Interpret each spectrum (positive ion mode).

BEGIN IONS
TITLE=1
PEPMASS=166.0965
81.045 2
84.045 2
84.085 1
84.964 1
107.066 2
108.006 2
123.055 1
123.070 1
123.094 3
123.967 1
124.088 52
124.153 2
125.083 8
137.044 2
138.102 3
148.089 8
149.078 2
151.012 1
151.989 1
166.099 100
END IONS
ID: Ion C8H12N3O+, likely [M+H]+ of C8H11N3O; structure open. It comes off at 500 s.

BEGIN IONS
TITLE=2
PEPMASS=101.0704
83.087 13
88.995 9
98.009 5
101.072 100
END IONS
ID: Ion C4H9N2O+, likely [M+H]+ of C4H8N2O; structure open. It comes off at 501 s.

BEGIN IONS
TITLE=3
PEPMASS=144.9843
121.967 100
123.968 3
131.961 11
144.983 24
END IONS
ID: Best ion formula, uncertain: C5H2N2NaS+. This scan alone may not settle the call. Some main peaks are unassigned, so the spectrum may be mixed. It comes off at 503 s.

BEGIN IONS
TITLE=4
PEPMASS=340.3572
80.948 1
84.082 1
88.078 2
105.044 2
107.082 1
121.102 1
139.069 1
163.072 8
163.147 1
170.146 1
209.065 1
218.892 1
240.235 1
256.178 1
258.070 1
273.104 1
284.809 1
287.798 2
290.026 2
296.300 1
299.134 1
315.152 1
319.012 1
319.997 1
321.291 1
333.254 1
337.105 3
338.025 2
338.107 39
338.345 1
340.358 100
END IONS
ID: Best ion formula, uncertain: C22H46NO+. This scan alone may not settle the call. It comes off at 508 s.

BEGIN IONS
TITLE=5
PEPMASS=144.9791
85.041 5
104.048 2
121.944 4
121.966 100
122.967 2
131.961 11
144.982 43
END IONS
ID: Likely inorganic or metal-containing ion. It comes off at 510 s.

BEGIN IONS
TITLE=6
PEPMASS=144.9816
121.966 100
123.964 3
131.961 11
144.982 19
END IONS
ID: Likely inorganic or metal-containing ion. It comes off at 511 s.

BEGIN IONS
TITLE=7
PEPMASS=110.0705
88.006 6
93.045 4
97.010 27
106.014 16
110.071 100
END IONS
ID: Ion C5H8N3+, likely [M+H]+ of C5H7N3; structure open. It comes off at 516 s.

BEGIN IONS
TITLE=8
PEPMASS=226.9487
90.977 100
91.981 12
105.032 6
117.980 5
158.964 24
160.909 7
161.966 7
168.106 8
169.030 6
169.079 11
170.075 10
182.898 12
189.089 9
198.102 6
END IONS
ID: Likely inorganic or metal-containing ion. It comes off at 519 s.

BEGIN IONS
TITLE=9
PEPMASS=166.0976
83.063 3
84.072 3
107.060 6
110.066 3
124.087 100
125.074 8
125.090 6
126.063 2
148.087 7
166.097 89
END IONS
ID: Ion C8H12N3O+, likely [M+H]+ of C8H11N3O; structure open. This scan alone may not settle the call. It comes off at 522 s.
Fragment ions: 107.060: C6H7N2+ loss of C2H5NO; 124.087: C6H10N3+ loss of C2H2O; 148.087: C8H10N3+ loss of H2O; 166.097: C8H12N3O+ precursor

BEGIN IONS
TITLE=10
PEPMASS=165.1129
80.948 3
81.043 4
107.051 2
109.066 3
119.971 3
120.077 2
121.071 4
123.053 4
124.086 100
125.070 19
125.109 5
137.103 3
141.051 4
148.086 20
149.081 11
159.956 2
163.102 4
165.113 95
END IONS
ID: Best ion formula, uncertain: C8H13N4+. This scan alone may not settle the call. It comes off at 523 s.
Fragment ions: 124.086: C6H10N3+ loss of C2H3N; 148.086: C8H10N3+ loss of NH3; 165.113: C8H13N4+ precursor

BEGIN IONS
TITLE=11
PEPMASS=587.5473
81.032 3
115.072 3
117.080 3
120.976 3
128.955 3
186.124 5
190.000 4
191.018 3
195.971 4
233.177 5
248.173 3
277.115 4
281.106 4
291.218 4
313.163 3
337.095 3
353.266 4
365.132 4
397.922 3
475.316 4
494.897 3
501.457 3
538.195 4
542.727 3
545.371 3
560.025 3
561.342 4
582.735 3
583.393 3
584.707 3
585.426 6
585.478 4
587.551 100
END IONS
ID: Best ion formula, uncertain: C36H72N2NaO2+. This ion alone may not settle the call. It comes off at 524 s.

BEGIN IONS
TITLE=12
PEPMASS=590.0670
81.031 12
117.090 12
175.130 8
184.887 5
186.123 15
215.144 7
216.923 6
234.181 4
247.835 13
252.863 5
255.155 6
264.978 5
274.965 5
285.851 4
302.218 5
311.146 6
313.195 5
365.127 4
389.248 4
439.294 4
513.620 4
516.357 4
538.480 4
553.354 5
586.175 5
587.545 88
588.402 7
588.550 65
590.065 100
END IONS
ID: Likely inorganic or metal-containing ion. It comes off at 525 s.

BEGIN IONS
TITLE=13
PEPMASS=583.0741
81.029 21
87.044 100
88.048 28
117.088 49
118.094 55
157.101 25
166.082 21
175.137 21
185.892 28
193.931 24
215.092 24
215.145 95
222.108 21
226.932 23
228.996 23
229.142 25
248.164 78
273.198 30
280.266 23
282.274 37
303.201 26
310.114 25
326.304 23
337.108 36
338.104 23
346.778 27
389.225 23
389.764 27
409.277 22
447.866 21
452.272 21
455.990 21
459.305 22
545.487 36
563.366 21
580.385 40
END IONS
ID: Likely inorganic or metal-containing ion. This scan alone may not settle the call. It comes off at 528 s.

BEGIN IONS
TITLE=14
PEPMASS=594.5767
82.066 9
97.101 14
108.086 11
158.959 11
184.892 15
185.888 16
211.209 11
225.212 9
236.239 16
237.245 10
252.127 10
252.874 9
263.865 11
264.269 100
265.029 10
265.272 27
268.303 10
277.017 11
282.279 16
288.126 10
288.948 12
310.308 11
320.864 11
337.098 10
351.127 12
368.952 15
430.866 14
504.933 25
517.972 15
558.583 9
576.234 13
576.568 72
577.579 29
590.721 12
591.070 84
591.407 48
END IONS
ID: Losses from the precursor: H2O to 576.568. By mass alone: 97.101 C7H13+, 82.066 C5H8N+. No formula scored well. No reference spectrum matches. It comes off at 530 s.

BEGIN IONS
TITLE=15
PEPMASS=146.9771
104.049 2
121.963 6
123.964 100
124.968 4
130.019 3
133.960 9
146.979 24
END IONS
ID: Likely inorganic or metal-containing ion. It comes off at 530 s.

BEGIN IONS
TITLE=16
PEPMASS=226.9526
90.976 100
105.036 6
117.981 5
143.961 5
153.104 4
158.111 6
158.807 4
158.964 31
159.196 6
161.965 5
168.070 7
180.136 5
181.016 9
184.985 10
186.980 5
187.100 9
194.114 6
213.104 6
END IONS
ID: Probably not a sample metabolite as such: salt cluster ion, C3H3O6Na4+. This scan alone may not settle the call. It comes off at 530 s.

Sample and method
Species: Homo sapiens
Instrument: impact
Time: day 24
Extract: ethanol-water (9:1)
Clinical group: healthy
Material: feces
Method: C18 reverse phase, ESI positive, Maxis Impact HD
Dataset: Malawi Legume Study
MassIVE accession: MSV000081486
